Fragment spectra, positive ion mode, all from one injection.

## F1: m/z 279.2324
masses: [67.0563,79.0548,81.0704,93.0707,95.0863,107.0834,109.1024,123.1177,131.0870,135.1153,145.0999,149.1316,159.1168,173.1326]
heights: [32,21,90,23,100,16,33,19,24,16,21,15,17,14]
assignment: [null,"C6H7+","C6H9+ loss of C12H22O2","C7H9+ loss of C11H22O2","C7H11+ loss of C11H20O2",null,null,"C9H15+ loss of C9H16O2",null,null,null,null,null,null]
ID: The ion is C18H31O2+. Class: Fatty Acyls. A better scan would help confirm this. Confidence 0.98. Eluted at 423 s.

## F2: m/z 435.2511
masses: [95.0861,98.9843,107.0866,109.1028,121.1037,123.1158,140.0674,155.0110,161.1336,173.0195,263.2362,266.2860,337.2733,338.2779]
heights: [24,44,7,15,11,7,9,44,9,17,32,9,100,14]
assignment: ["C7H11+","H4O4P+","C8H11+",null,null,null,null,"C3H8O5P+","C12H17+",null,null,null,"C21H37O3+ loss of H3PO4",null]
ID: A weak lead: LPA 18:2, C21H39O7P, [M+H]+. A better scan would help confirm this. Confidence 0.50. Eluted at 430 s.

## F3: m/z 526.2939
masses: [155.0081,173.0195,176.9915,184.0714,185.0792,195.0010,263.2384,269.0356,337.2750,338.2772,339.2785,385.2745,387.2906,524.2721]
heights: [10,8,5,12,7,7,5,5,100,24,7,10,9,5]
assignment: [null,null,null,null,null,null,"C18H31O+","C15H10O3P+","C21H37O3+ loss of C6H8NO4P",null,null,"C25H37O3+ loss of C2H8NO4P","C25H39O3+ loss of C2H6NO4P",null]
ID: The ion is C27H45NO7P+. Class: Glycerophospholipids. A better scan would help confirm this. Confidence 0.94. Eluted at 412 s.

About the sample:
Source given for the study: food metagenome
MS platform: maXis
Sample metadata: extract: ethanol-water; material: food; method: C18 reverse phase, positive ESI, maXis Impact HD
Project: GFOP - Food - Plate1-26;28
Repository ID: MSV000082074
